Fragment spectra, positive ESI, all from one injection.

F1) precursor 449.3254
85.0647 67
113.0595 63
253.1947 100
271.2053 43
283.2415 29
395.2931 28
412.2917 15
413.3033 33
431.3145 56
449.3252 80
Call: Tentative composition C27H45O5+. Confidence 0.59. Retention time: 6.0 min.
Annotated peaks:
  85.0647 = C5H9O+
  113.0595 = C6H9O2+
  271.2053 = C19H27O+ loss of C8H18O4
  283.2415 = C21H31+ loss of C6H14O5
  395.2931 = C27H39O2+ loss of 3 H2O
  413.3033 = C27H41O3+ loss of 2 H2O
  431.3145 = C27H43O4+ loss of H2O
  449.3252 = precursor

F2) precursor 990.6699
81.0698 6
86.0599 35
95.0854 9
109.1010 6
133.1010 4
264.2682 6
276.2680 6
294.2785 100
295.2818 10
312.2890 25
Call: Small ions: 109.1010 C8H13+, 95.0854 C7H11+, 86.0599 C4H8NO+, 81.0698 C6H9+. Retention time: 6.1 min.

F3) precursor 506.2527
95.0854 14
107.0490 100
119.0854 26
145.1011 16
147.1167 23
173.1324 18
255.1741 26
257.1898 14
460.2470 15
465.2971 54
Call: Tentative composition C30H36NO6+. Confidence 0.86. Retention time: 6.1 min.
Annotated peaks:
  95.0854 = C7H11+
  107.0490 = C7H7O+
  119.0854 = C9H11+
  145.1011 = C11H13+
  147.1167 = C11H15+
  173.1324 = C13H17+
  255.1741 = C18H23O+
  257.1898 = C18H25O+
  460.2470 = C29H34NO4+ loss of CH2O2

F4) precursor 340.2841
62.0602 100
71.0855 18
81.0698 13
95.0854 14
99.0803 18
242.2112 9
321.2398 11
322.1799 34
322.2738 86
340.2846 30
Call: Ion C20H38NO3+, likely [M+H]+ of C20H37NO3; structure open. Confidence 0.92. Retention time: 6.1 min.
Annotated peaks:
  62.0602 = C2H8NO+
  71.0855 = C5H11+
  81.0698 = C6H9+
  95.0854 = C7H11+
  99.0803 = C6H11O+
  242.2112 = C14H28NO2+ loss of C6H10O
  322.2738 = C20H36NO2+ loss of H2O
  340.2846 = precursor

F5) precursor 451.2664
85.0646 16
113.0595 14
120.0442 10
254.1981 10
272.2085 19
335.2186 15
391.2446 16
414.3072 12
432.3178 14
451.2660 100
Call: Losses from the precursor: C2H4O2 to 391.2446. Small ions: 113.0595 C6H9O2+, 85.0646 C5H9O+. Retention time: 6.1 min.

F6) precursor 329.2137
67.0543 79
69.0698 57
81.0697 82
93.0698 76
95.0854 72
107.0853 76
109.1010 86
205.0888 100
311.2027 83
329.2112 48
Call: Losses from the precursor: H2O to 311.2027. Small ions: 109.1010 C8H13+, 107.0853 C8H11+, 95.0854 C7H11+, 93.0698 C7H9+, 81.0697 C6H9+, 69.0698 C5H9+, 67.0543 C5H7+. Retention time: 6.1 min.

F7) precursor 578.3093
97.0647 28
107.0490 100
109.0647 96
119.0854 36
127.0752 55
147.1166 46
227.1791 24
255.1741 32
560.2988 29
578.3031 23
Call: Losses from the precursor: H2O to 560.2988. Ranked ion formulas (unconfirmed): C34H44NO7+ (score 0.75, explains 100%). If C34H44NO7+: main product ions: 560.2988 C34H42NO6+, 255.1741 C18H23O+, 227.1791 C17H23+, 147.1166 C11H15+, 127.0752 C7H11O2+, 119.0854 C9H11+, 109.0647 C7H9O+, 107.0490 C7H7O+, 97.0647 C6H9O+. Retention time: 6.1 min.

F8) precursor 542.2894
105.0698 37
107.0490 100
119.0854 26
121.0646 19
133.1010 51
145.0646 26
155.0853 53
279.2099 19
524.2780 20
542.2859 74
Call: Losses from the precursor: H2O to 524.2780. Ranked ion formulas (unconfirmed): C34H40NO5+ (score 0.88, explains 100%); C26H44N3O7S+ (score 0.10, explains 100%). If C34H40NO5+: main product ions: 524.2780 C34H38NO4+, 279.2099 C21H27+, 155.0853 C12H11+, 145.0646 C10H9O+, 133.1010 C10H13+, 121.0646 C8H9O+, 119.0854 C9H11+, 107.0490 C7H7O+, 105.0698 C8H9+. Retention time: 6.2 min.

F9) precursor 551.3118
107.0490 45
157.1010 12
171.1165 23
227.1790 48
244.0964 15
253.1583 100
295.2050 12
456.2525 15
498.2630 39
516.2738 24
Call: Losses from the precursor: H2O + NH3 to 516.2738. Small ions: 171.1165 C13H15+, 157.1010 C12H13+, 107.0490 C7H7O+. Ranked ion formulas (unconfirmed): C32H43N2O6+ (score 0.48, explains 93%). Retention time: 6.2 min.

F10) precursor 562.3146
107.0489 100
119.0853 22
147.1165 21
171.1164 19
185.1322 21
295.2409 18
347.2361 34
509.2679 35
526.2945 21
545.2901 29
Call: Ion C34H44NO6+, likely [M+H]+ of C34H43NO6; structure open. Confidence 0.73. Retention time: 6.2 min.
Annotated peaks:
  107.0489 = C7H7O+
  119.0853 = C9H11+
  147.1165 = C11H15+
  171.1164 = C13H15+
  185.1322 = C14H17+
  295.2409 = C22H31+
  347.2361 = C25H31O+
  509.2679 = C34H37O4+ loss of 2 H2O + NH3
  526.2945 = C34H40NO4+ loss of 2 H2O
  545.2901 = C34H41O6+ loss of NH3

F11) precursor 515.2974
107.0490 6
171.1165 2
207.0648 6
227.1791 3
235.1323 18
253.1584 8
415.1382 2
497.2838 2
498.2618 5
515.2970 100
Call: Tentative composition C28H44NaO7+. Confidence 0.59. Retention time: 6.2 min.
Annotated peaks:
  107.0490 = C7H7O+
  171.1165 = C13H15+
  207.0648 = C11H11O4+
  227.1791 = C17H23+
  235.1323 = C14H19O3+
  253.1584 = C18H21O+
  515.2970 = precursor

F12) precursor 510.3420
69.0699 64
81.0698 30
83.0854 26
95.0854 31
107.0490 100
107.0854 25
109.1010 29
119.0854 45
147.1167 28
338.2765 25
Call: Tentative composition C28H48NO7+. This ion alone may not settle the call. Confidence 0.67. Retention time: 6.2 min.
Annotated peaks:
  69.0699 = C5H9+
  81.0698 = C6H9+
  83.0854 = C6H11+
  95.0854 = C7H11+
  107.0490 = C7H7O+
  107.0854 = C8H11+
  109.1010 = C8H13+
  119.0854 = C9H11+
  147.1167 = C11H15+

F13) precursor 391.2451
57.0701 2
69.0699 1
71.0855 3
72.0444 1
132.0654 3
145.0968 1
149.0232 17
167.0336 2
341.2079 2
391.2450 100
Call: Tentative composition C21H36NaO5+. This scan alone may not settle the call. Confidence 0.81. Retention time: 6.3 min.
Annotated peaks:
  57.0701 = C4H9+
  69.0699 = C5H9+
  71.0855 = C5H11+
  149.0232 = C8H5O3+
  167.0336 = C8H7O4+
  391.2450 = precursor

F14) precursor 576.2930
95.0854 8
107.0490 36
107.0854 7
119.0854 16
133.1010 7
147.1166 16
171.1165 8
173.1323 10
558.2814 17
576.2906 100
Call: Losses from the precursor: H2O to 558.2814. Ranked ion formulas (unconfirmed): C27H47NO10P+ (score 0.58, explains 96%); C32H43NNaO7+ (score 0.18, explains 96%); C29H47KNO8+ (score 0.11, explains 96%). If right, neutral C27H46NO10P, [M+H]+. If C27H47NO10P+: fragments: 558.2814 C27H45NO9P+, 173.1323 C13H17+, 171.1165 C13H15+, 147.1166 C11H15+, 133.1010 C10H13+, 119.0854 C9H11+, 107.0854 C8H11+, 107.0490 C7H7O+, 95.0854 C7H11+. Retention time: 6.3 min.

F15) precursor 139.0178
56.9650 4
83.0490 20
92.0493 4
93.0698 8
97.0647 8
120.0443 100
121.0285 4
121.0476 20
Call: Reads as calcium adduct ion (CaC4H7N2O+). This scan alone may not settle the call. Confidence 0.77. Retention time: 6.3 min.

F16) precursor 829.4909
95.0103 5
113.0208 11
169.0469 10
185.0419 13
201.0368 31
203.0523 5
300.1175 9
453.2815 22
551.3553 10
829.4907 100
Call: [M+Na]+ of C41H74O15; a weak lead is CCC(C)CC(C)CC(C)C(OC1OC(CO)C(O)C(O)C1O)C(C)C=C(C)C(O)C(C)C=C(C)C(O)C(C)C=C(C)C(=O)OC(CO)C(O)C(O)C(O)CO or something close to it. Confidence 0.51. Retention time: 6.3 min.
Annotated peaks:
  95.0103 = C3H4NaO2+
  113.0208 = C3H6NaO3+
  169.0469 = C6H10NaO4+
  185.0419 = C6H10NaO5+
  201.0368 = C6H10NaO6+
  203.0523 = C6H12NaO6+
  453.2815 = C23H42NaO7+
  829.4907 = precursor

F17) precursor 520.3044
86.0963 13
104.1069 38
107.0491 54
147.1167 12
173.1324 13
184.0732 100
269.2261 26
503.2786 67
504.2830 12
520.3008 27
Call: Losses from the precursor: NH3 to 503.2786. Ranked ion formulas (unconfirmed): C32H42NO5+ (score 0.83, explains 93%). If C32H42NO5+: main product ions: 503.2786 C32H39O5+, 269.2261 C20H29+, 173.1324 C13H17+, 147.1167 C11H15+, 107.0491 C7H7O+. Retention time: 6.3 min.

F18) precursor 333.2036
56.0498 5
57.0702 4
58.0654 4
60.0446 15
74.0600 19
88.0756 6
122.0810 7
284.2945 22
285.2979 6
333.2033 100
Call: Tentative composition C18H30NaO4+. This ion alone may not settle the call. Retention time: 6.3 min.

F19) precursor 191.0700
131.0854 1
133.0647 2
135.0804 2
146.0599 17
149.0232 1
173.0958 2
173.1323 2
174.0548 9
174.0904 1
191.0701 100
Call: Tentative composition C11H11O3+. Retention time: 6.3 min.

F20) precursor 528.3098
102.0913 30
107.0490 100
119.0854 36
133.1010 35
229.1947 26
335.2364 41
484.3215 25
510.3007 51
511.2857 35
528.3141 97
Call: Ranked ion formulas (unconfirmed): C34H42NO4+ (score 0.55, explains 94%); C26H46N3O6S+ (score 0.45, explains 94%). If C34H42NO4+: main product ions: 510.3007 C34H40NO3+, 484.3215 C33H42NO2+, 335.2364 C24H31O+, 229.1947 C17H25+, 133.1010 C10H13+, 119.0854 C9H11+, 107.0490 C7H7O+, 102.0913 C5H12NO+. Retention time: 6.4 min.

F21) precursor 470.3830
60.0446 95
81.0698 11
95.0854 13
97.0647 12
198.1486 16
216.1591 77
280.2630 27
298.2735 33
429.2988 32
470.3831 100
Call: Tentatively the lipid Cer 27:2;O4 (C27H51NO5, [M+H]+). Confidence 0.58. Retention time: 6.4 min.
Annotated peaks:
  60.0446 = C2H6NO+
  81.0698 = C6H9+
  95.0854 = C7H11+
  97.0647 = C6H9O+
  198.1486 = C11H20NO2+
  216.1591 = C11H22NO3+
  280.2630 = C18H34NO+ loss of C9H18O4
  298.2735 = C18H36NO2+ loss of C9H16O3
  470.3831 = precursor

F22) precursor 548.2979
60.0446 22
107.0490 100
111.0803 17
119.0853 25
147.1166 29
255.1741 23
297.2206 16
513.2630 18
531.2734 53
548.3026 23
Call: Tentative composition C33H42NO6+. Confidence 0.78. Retention time: 6.4 min.
Annotated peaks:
  60.0446 = C2H6NO+
  107.0490 = C7H7O+
  111.0803 = C7H11O+
  119.0853 = C9H11+
  147.1166 = C11H15+
  255.1741 = C18H23O+
  297.2206 = C21H29O+
  513.2630 = C33H37O5+ loss of H2O + NH3
  531.2734 = C33H39O6+ loss of NH3
  548.3026 = precursor

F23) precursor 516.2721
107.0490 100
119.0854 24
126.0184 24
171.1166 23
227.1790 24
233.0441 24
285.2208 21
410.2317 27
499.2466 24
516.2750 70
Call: Tentative composition C32H38NO5+. This ion alone may not settle the call. Confidence 0.75. Retention time: 6.4 min.
Annotated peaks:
  107.0490 = C7H7O+
  119.0854 = C9H11+
  126.0184 = C5H4NO3+
  171.1166 = C13H15+
  227.1790 = C17H23+
  233.0441 = C12H9O5+
  285.2208 = C20H29O+
  410.2317 = C25H32NO4+ loss of C7H6O
  499.2466 = C32H35O5+ loss of NH3
  516.2750 = precursor

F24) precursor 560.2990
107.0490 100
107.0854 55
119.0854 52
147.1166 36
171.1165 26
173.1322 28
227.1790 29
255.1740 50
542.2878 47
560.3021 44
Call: Tentative composition C34H42NO6+. Confidence 0.61. Retention time: 6.4 min.
Annotated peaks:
  107.0490 = C7H7O+
  107.0854 = C8H11+
  119.0854 = C9H11+
  147.1166 = C11H15+
  171.1165 = C13H15+
  173.1322 = C13H17+
  227.1790 = C17H23+
  255.1740 = C18H23O+
  542.2878 = C34H40NO5+ loss of H2O
  560.3021 = precursor

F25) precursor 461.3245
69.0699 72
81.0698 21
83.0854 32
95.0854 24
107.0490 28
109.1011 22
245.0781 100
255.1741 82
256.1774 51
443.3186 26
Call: Tentative composition C28H45O5+. This scan alone may not settle the call. Confidence 0.82. Retention time: 6.4 min.
Annotated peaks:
  69.0699 = C5H9+
  81.0698 = C6H9+
  83.0854 = C6H11+
  95.0854 = C7H11+
  107.0490 = C7H7O+
  109.1011 = C8H13+
  255.1741 = C18H23O+

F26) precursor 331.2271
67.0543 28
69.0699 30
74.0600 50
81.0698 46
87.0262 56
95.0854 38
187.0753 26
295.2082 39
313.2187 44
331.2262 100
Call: Composition C21H31O3+; not identified further. This scan alone may not settle the call. Confidence 0.92. Retention time: 6.5 min.
Annotated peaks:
  67.0543 = C5H7+
  69.0699 = C5H9+
  81.0698 = C6H9+
  95.0854 = C7H11+
  187.0753 = C12H11O2+ loss of C9H20O
  331.2262 = precursor
Possible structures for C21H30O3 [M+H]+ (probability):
  Bezisterim, C#CC1(O)CCC2C3C(O)C=C4CC(O)CCC4(C)C3CCC21C: 0.10
  CC=C(C)C1C(C)=CC2C(O)CCC(C)C2C1=CC=CCC(=O)O: 0.06
  something else: 0.84

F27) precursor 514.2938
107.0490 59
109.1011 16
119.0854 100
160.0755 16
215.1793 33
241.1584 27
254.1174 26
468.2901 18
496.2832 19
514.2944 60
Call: Tentative composition C33H40NO4+. Confidence 0.78. Retention time: 6.5 min.
Annotated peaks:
  107.0490 = C7H7O+
  109.1011 = C8H13+
  119.0854 = C9H11+
  160.0755 = C10H10NO+
  215.1793 = C16H23+
  241.1584 = C17H21O+
  254.1174 = C16H16NO2+
  468.2901 = C32H38NO2+ loss of CH2O2
  496.2832 = C33H38NO3+ loss of H2O
  514.2944 = precursor

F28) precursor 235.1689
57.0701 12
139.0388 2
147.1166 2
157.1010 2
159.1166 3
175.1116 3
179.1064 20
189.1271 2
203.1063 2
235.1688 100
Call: [M+H]+ of C15H22O2, probably 3,5-Ditert-butyl-4-hydroxybenzaldehyde, CC(C)(C)c1cc(C=O)cc(C(C)(C)C)c1O. Confidence 0.78. Retention time: 6.5 min.
Annotated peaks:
  57.0701 = C4H9+ loss of C11H14O2
  147.1166 = C11H15+ loss of C4H8O2
  157.1010 = C12H13+ loss of C3H10O2
  159.1166 = C12H15+ loss of C3H8O2
  175.1116 = C12H15O+ loss of C3H8O
  179.1064 = C11H15O2+ loss of C4H8
  189.1271 = C13H17O+ loss of C2H6O
  235.1688 = precursor
Possible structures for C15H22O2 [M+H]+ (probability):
  3,5-Ditert-butyl-4-hydroxybenzaldehyde, CC(C)(C)c1cc(C=O)cc(C(C)(C)C)c1O: 0.78
  3,5-Di-tert-butylsalicylaldehyde, CC(C)(C)c1cc(C=O)c(O)c(C(C)(C)C)c1: 0.14
  something else: 0.08

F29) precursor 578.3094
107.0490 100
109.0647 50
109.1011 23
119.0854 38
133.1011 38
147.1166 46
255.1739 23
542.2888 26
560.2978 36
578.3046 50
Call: Losses from the precursor: H2O to 560.2978, 2 H2O to 542.2888. Ranked ion formulas (unconfirmed): C34H44NO7+ (score 0.64, explains 94%); C27H49NO10P+ (score 0.21, explains 100%); C32H45NNaO7+ (score 0.10, explains 100%). If C34H44NO7+: assigned ions: 542.2888 C34H40NO5+, 255.1739 C18H23O+, 147.1166 C11H15+, 133.1011 C10H13+, 119.0854 C9H11+, 109.1011 C8H13+, 109.0647 C7H9O+, 107.0490 C7H7O+. Retention time: 6.5 min.

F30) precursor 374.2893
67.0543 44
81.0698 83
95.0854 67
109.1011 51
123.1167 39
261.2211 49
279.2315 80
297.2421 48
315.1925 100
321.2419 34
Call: Ion C20H40NO5+, likely [M+NH4]+ of C20H36O5; structure open. Confidence 0.95. Retention time: 6.5 min.
Annotated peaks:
  67.0543 = C5H7+
  81.0698 = C6H9+
  95.0854 = C7H11+
  109.1011 = C8H13+
  123.1167 = C9H15+
  261.2211 = C18H29O+ loss of C2H11NO4
  279.2315 = C18H31O2+ loss of C2H9NO3
  297.2421 = C18H33O3+ loss of C2H7NO2
  321.2419 = C20H33O3+ loss of 2 H2O + NH3

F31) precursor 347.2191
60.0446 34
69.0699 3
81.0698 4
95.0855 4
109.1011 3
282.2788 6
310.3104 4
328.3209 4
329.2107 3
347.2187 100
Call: Composition C19H32NaO4+; not identified further. This ion alone may not settle the call. Retention time: 6.5 min.

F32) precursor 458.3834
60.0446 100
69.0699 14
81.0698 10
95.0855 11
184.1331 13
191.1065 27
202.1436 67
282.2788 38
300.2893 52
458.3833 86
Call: Tentatively the lipid Cer 26:0;O5 (C26H53NO6, [M+H-H2O]+). Confidence 0.56. Retention time: 6.5 min.
Annotated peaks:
  60.0446 = C2H6NO+
  69.0699 = C5H9+
  81.0698 = C6H9+
  95.0855 = C7H11+
  184.1331 = C10H18NO2+
  191.1065 = C12H15O2+
  202.1436 = C10H20NO3+
  282.2788 = C18H36NO+ loss of C8H16O4
  300.2893 = C18H38NO2+ loss of C8H14O3
  458.3833 = precursor

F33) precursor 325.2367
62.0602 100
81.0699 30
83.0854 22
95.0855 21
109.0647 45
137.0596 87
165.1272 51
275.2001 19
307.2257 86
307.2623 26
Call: Ion C19H33O4+, likely [M+H]+ of C19H32O4; structure open. Confidence 0.93. Retention time: 6.6 min.
Annotated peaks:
  81.0699 = C6H9+
  83.0854 = C6H11+
  95.0855 = C7H11+
  109.0647 = C7H9O+
  137.0596 = C8H9O2+ loss of C11H24O2
  165.1272 = C11H17O+ loss of C8H16O3
  275.2001 = C18H27O2+ loss of CH6O2
  307.2257 = C19H31O3+ loss of H2O

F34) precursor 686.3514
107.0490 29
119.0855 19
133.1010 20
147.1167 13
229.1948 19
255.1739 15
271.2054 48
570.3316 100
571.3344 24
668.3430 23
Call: Small ions: 147.1167 C11H15+, 133.1010 C10H13+, 119.0855 C9H11+, 107.0490 C7H7O+. Ranked ion formulas (unconfirmed): C32H57NNaO11S+ (score 0.11, explains 96%). Retention time: 6.6 min.

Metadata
Source: Alternaria
MS platform: Q Exactive
Extract: ethyl acetate
Time: 3 weeks
Material: fungal culture extract
Method: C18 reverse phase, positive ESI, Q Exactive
Project: Chemical and Genetic Fungal Diversity
Keywords: LCMS, ALTERNARIA
